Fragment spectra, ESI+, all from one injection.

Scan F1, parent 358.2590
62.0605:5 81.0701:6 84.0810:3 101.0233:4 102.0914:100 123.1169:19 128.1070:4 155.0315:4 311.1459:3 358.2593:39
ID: Tentative composition C19H36NO5+. tR 2.6 min.
Fragment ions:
62.0605 C2H8NO+
81.0701 C6H9+
101.0233 C4H5O3+
102.0914 C5H12NO+
123.1169 C9H15+
358.2593 precursor
Ranked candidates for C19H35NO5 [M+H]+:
CCCCOC(=O)CCC(=O)OC1CC(C)(C)N(CCO)C(C)(C)C1 (in silico): 12%
none of these: 88%

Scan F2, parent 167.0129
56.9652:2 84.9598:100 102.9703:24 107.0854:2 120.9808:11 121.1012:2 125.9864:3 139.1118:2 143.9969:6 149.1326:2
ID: Reads as inorganic or metal-containing ion. tR 2.6 min.

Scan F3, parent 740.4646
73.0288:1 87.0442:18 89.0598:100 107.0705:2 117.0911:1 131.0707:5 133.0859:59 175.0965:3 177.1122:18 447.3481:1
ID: Likely HO-PEG16-OH, OCCOCCOCCOCCOCCOCCOCCOCCOCCOCCOCCOCCOCCOCCOCCOCCO (C32H66O17, [M+NH4]+). Likely class: Organooxygen compounds. tR 2.3 min.
Fragment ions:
87.0442 C4H7O2+
89.0598 C4H9O2+ from *CCOCCO
131.0707 C6H11O3+
133.0859 C6H13O3+ from *CCOCCOCCO
177.1122 C8H17O4+ from *CCOCCOCCOCCO
Ranked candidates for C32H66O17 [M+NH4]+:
HO-PEG16-OH, OCCOCCOCCOCCOCCOCCOCCOCCOCCOCCOCCOCCOCCOCCOCCOCCO: 84%
none of these: 16%

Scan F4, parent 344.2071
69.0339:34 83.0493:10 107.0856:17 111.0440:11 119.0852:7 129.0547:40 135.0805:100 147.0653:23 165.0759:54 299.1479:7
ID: Tentative composition C17H30NO6+. tR 2.3 min.
Fragment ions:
69.0339 C4H5O+
83.0493 C5H7O+
107.0856 C8H11+
111.0440 C6H7O2+
119.0852 C9H11+
129.0547 C6H9O3+
135.0805 C9H11O+
147.0653 C6H11O4+
165.0759 C6H13O5+
299.1479 C15H23O6+ loss of C2H7N

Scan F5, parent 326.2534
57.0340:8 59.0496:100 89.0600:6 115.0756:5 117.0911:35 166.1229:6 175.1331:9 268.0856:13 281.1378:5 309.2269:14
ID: [M+NH4]+ of C15H32O6; best candidate, uncertain: PPG (5), CC(O)COC(C)COC(C)COC(C)COC(C)CO. Likely class: Organooxygen compounds. tR 2.5 min.
Fragment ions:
57.0340 C3H5O+
59.0496 C3H7O+
89.0600 C4H9O2+
115.0756 C6H11O2+
117.0911 C6H13O2+
166.1229 C10H16NO+
175.1331 C9H19O3+
309.2269 C15H33O6+ loss of NH3
Ranked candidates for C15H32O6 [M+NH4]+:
PPG (5), CC(O)COC(C)COC(C)COC(C)COC(C)CO: 68%
OCCCOCCCOCCCOCCCOCCCO: 9%
CC(O)COCC(C)OC(C)COCC(C)OC(C)CO: 3%
none of these: 20%

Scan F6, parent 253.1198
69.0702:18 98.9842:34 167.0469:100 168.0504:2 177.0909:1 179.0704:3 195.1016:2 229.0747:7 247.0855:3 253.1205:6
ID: Tentative composition C10H22O5P+. tR 2.4 min.
Fragment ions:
69.0702 C5H9+
98.9842 H4O4P+
167.0469 C5H12O4P+ loss of C5H10O
253.1205 precursor
Ranked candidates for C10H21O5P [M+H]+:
CC(C)(CO)COP1(=O)OCC(C)(C)CO1 (in silico): 14%
CCC(OP1(=O)OCC(C)(C)CO1)C(C)O: 7%
none of these: 79%

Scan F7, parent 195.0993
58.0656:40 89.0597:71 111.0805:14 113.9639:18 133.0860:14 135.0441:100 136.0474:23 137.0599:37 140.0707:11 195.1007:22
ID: The ion is C9H16NaO3+. This ion alone may not settle the call. tR 2.3 min.

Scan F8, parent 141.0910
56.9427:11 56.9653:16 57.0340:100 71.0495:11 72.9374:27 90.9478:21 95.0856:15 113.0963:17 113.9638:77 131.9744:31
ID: The ion is C8H13O2+. Some main peaks are unassigned, so the spectrum may be mixed. tR 2.2 min.

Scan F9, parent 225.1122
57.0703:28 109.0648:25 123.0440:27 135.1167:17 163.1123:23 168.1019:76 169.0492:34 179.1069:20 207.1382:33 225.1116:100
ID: Ion C12H17O4+, likely [M+H]+ of C12H16O4; structure open. tR 2.3 min.
Fragment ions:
57.0703 C4H9+
109.0648 C7H9O+
123.0440 C7H7O2+
135.1167 C10H15+ loss of C2H2O4
163.1123 C11H15O+ loss of CH2O3
169.0492 C8H9O4+ loss of C4H8
179.1069 C11H15O2+ loss of CH2O2
225.1116 precursor
Ranked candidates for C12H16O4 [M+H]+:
C=C1C(O)=C(C(=O)C(C)CC)C(=O)OC1C: 26%
2-methylpropyl 2-(3,4-dihydroxyphenyl)acetate, CC(C)COC(=O)Cc1ccc(O)c(O)c1: 13%
butyl 2-(3,4-dihydroxyphenyl)acetate, CCCCOC(=O)Cc1ccc(O)c(O)c1: 10%
none of these: 51%

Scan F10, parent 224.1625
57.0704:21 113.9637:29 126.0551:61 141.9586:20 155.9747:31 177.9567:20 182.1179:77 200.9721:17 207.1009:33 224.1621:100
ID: The ion is C11H23NNaO2+. This ion alone may not settle the call. tR 2.6 min.

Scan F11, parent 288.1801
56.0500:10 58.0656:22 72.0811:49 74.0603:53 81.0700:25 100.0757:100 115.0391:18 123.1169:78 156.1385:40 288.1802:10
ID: Likely COC(=O)CCC(=O)OC1CC(C)(C)N(O)C(C)(C)C1 (C14H25NO5, [M+H]+). tR 2.4 min.
Fragment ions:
56.0500 C3H6N+
58.0656 C3H8N+
72.0811 C4H10N+
74.0603 C3H8NO+
81.0700 C6H9+
100.0757 C5H10NO+
115.0391 C5H7O3+ from *C(=O)CCC(=O)OC
123.1169 C9H15+
156.1385 C9H18NO+ from *C1CC(C)(C)N(O)C(C)(C)C1
288.1802 precursor
Ranked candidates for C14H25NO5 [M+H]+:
COC(=O)CCC(=O)OC1CC(C)(C)N(O)C(C)(C)C1: 73%
none of these: 27%

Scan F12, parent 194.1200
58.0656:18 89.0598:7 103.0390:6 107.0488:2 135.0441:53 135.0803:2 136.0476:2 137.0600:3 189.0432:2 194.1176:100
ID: Ion C11H16NO2+, likely [M+H]+ of C11H15NO2; structure open. tR 2.3 min.
Fragment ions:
58.0656 C3H8N+
107.0488 C7H7O+ loss of C4H9NO
135.0441 C8H7O2+ loss of C3H9N
137.0600 C8H9O2+ loss of C3H7N
194.1176 precursor
Ranked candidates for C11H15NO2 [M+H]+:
Butyl 4-aminobenzoate, CCCCOC(=O)c1ccc(N)cc1: 20%
pentyl pyridine-4-carboxylate, CCCCCOC(=O)c1ccncc1: 4%
none of these: 76%

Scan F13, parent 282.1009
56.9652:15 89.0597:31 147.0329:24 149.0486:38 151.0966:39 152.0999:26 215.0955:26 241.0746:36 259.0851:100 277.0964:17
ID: Probably not a sample metabolite as such: calcium adduct ion, CaC12H20NO4+. tR 2.5 min.

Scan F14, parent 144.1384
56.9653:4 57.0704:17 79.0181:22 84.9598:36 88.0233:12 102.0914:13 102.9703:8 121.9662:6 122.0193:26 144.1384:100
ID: Ion C8H18NO+, likely [M+H]+ of C8H17NO; structure open. tR 2.6 min.

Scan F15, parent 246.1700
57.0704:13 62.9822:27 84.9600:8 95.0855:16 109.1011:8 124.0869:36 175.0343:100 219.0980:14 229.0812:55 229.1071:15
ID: Tentative composition C12H24NO4+. Some main peaks are unassigned, so the spectrum may be mixed. tR 2.4 min.

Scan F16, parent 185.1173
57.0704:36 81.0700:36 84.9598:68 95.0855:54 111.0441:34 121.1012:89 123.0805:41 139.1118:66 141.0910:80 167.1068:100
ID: Ion C10H17O3+, likely [M+H]+ of C10H16O3; structure open. tR 2.6 min.
Fragment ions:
57.0704 C4H9+
81.0700 C6H9+
95.0855 C7H11+ loss of C3H6O3
111.0441 C6H7O2+ loss of C4H10O
121.1012 C9H13+ loss of CH2O2 + H2O
123.0805 C8H11O+ loss of C2H6O2
139.1118 C9H15O+ loss of CH2O2
141.0910 C8H13O2+ loss of C2H4O
167.1068 C10H15O2+ loss of H2O

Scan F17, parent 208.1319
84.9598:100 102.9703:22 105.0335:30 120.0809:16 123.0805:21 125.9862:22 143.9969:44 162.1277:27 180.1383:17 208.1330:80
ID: Tentative composition C12H18NO2+. This ion alone may not settle the call. tR 2.2 min.

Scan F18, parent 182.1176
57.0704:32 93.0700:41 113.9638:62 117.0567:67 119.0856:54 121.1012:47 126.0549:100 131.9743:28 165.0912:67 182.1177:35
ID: Ion C10H16NO2+, likely [M+H]+ of C10H15NO2; structure open. tR 2.5 min.
Fragment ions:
57.0704 C4H9+
93.0700 C7H9+ loss of C3H7NO2
117.0567 C8H7N+•
119.0856 C9H11+ loss of CH5NO2
121.1012 C9H13+ loss of CH3NO2
126.0549 C6H8NO2+ loss of C4H8
165.0912 C10H13O2+ loss of NH3
182.1177 precursor

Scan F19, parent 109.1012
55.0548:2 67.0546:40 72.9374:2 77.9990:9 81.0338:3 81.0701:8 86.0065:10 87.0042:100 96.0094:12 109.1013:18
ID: The ion is C8H13+. This scan alone may not settle the call. Some main peaks are unassigned, so the spectrum may be mixed. tR 2.5 min.

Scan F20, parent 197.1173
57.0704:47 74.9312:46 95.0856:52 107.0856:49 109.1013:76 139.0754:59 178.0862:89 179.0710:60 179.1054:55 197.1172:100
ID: By mass alone: 109.1013 C8H13+, 107.0856 C8H11+, 95.0856 C7H11+, 57.0704 C4H9+. tR 2.6 min.

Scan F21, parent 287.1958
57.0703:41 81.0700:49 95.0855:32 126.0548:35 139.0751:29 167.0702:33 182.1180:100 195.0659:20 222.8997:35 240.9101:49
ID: Tentative composition C14H27N2O4+. This scan alone may not settle the call. tR 2.6 min.
Fragment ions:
57.0703 C4H9+
81.0700 C6H9+
95.0855 C7H11+
126.0548 C6H8NO2+
139.0751 C8H11O2+
182.1180 C10H16NO2+

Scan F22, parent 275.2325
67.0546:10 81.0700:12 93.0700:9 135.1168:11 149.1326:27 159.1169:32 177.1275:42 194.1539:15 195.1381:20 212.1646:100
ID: Tentative composition C14H31N2O3+. This ion alone may not settle the call. tR 2.3 min.
Fragment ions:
67.0546 C5H7+
81.0700 C6H9+
93.0700 C7H9+
135.1168 C10H15+
149.1326 C11H17+
194.1539 C12H20NO+ loss of C2H11NO2
212.1646 C12H22NO2+ loss of C2H9NO

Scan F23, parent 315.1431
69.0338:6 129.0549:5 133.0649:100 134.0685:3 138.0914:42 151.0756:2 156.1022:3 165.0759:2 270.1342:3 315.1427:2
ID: Tentative composition C15H23O7+. This scan alone may not settle the call. tR 2.4 min.
Fragment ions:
69.0338 C4H5O+
129.0549 C6H9O3+
133.0649 C9H9O+
315.1427 precursor

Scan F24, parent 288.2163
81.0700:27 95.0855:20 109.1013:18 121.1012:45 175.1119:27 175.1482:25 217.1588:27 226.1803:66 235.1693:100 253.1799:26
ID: Tentative composition C15H30NO4+. tR 2.6 min.
Fragment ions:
81.0700 C6H9+
95.0855 C7H11+
109.1013 C8H13+
121.1012 C9H13+
175.1119 C12H15O+
175.1482 C13H19+
217.1588 C15H21O+ loss of H9NO3
226.1803 C13H24NO2+ loss of C2H6O2
235.1693 C15H23O2+ loss of 2 H2O + NH3
253.1799 C15H25O3+ loss of H2O + NH3

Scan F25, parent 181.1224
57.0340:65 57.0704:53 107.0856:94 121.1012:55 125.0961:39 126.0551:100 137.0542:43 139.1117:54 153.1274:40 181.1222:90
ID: Ion C11H17O2+, likely [M+H]+ of C11H16O2; structure open. tR 2.6 min.
Fragment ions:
57.0340 C3H5O+
57.0704 C4H9+
107.0856 C8H11+ loss of C3H6O2
121.1012 C9H13+ loss of C2H4O2
125.0961 C8H13O+ loss of C3H4O
139.1117 C9H15O+ loss of C2H2O
153.1274 C10H17O+ loss of CO
181.1222 precursor
Ranked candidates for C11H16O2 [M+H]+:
Dihydroactinidiolide, CC1(C)CCCC2(C)OC(=O)C=C12: 12%
none of these: 88%

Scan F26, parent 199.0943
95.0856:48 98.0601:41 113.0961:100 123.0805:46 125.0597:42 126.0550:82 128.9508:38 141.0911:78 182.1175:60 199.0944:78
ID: Ion C8H16NaO4+, likely [M+Na]+ of C8H16O4; structure open. This ion alone may not settle the call. tR 2.3 min.
Fragment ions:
95.0856 C7H11+
113.0961 C7H13O+ loss of CH3NaO3
123.0805 C8H11O+ loss of H5NaO3
125.0597 C7H9O2+ loss of CH7NaO2
141.0911 C8H13O2+ loss of H3NaO2
199.0944 precursor

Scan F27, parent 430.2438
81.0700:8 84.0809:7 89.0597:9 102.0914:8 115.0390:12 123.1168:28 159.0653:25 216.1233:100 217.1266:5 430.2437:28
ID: Likely COC(=O)CCC(=O)OCCN1C(C)(C)CC(OC(=O)CCC(=O)OC)CC1(C)C (C21H35NO8, [M+H]+). Likely class: Carboxylic acids and derivatives. tR 2.3 min.
Fragment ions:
81.0700 C6H9+
84.0809 C5H10N+ tetrahydropyridinium (piperidine type)
89.0597 C4H9O2+ from *CCC(=O)OC
102.0914 C5H12NO+
115.0390 C5H7O3+ from *C(=O)CCC(=O)OC
123.1168 C9H15+
159.0653 C7H11O4+ from *CCOC(=O)CCC(=O)OC
216.1233 C10H18NO4+
430.2437 precursor
Ranked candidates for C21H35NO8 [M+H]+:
COC(=O)CCC(=O)OCCN1C(C)(C)CC(OC(=O)CCC(=O)OC)CC1(C)C: 78%
none of these: 22%

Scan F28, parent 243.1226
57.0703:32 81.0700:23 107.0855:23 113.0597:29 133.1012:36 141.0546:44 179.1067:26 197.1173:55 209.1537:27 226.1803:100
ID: Ion C12H19O5+, likely [M+H]+ of C12H18O5; structure open. tR 2.6 min.
Fragment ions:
57.0703 C4H9+
81.0700 C6H9+
107.0855 C8H11+
113.0597 C6H9O2+
133.1012 C10H13+
141.0546 C7H9O3+
179.1067 C11H15O2+ loss of CH2O2 + H2O
197.1173 C11H17O3+ loss of CH2O2

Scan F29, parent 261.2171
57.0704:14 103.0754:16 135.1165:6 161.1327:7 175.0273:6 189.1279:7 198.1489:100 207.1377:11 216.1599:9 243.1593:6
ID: By mass alone: 57.0704 C4H9+. Ranked ion formulas (unconfirmed): C13H29N2O3+ (score 0.17, explains 69%). tR 2.5 min.

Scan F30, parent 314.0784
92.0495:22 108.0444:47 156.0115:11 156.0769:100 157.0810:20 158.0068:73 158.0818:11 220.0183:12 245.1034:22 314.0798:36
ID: By mass alone: 158.0818 C7H12NO3+, 92.0495 C6H6N+. tR 2.6 min.

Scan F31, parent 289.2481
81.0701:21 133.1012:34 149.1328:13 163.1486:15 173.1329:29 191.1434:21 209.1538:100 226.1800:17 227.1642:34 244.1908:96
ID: Neutral losses: C2H7N to 244.1908. By mass alone: 81.0701 C6H9+. Ranked ion formulas (unconfirmed): C15H33N2O3+ (score 0.08, explains 67%). tR 2.7 min.

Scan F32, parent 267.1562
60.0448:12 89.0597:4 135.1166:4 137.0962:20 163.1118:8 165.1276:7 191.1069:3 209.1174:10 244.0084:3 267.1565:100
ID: Tentative composition C13H24NaO4+. This scan alone may not settle the call. tR 2.2 min.
Fragment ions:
89.0597 C4H9O2+
135.1166 C10H15+
137.0962 C9H13O+
163.1118 C11H15O+
165.1276 C11H17O+
267.1565 precursor
Ranked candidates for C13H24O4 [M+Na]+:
2-[7-(1,3-dioxolan-2-yl)heptan-2-yl]-1,3-dioxolane, CC(CCCCCC1OCCO1)C1OCCO1: 12%
2-[7-(1,3-dioxolan-2-yl)heptyl]-1,3-dioxolane, C(CCCC1OCCO1)CCCC1OCCO1: 4%
none of these: 84%

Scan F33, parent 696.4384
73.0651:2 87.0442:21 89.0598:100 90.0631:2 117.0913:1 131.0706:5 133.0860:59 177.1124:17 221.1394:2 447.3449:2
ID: Likely HO-PEG15-OH, OCCOCCOCCOCCOCCOCCOCCOCCOCCOCCOCCOCCOCCOCCOCCO (C30H62O16, [M+NH4]+). Likely class: Organooxygen compounds. tR 2.3 min.
Fragment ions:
87.0442 C4H7O2+
89.0598 C4H9O2+ from *CCOCCO
131.0706 C6H11O3+
133.0860 C6H13O3+ from *CCOCCOCCO
177.1124 C8H17O4+ from *CCOCCOCCOCCO
Ranked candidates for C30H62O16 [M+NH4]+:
HO-PEG15-OH, OCCOCCOCCOCCOCCOCCOCCOCCOCCOCCOCCOCCOCCOCCOCCO: 89%
none of these: 11%

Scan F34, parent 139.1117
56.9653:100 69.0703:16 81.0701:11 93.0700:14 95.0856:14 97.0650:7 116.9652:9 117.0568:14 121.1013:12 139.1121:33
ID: The ion is C9H15O+. Some main peaks are unassigned, so the spectrum may be mixed. tR 2.4 min.

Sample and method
Source given for the study: environmental samples
Acquired on: Q Exactive
Preparation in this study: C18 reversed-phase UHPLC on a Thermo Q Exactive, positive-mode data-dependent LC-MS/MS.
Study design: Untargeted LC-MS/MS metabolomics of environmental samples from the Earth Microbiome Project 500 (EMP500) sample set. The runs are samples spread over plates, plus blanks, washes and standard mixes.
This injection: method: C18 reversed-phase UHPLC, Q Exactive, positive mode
Title: EMP 500 Metabolomics
Accession: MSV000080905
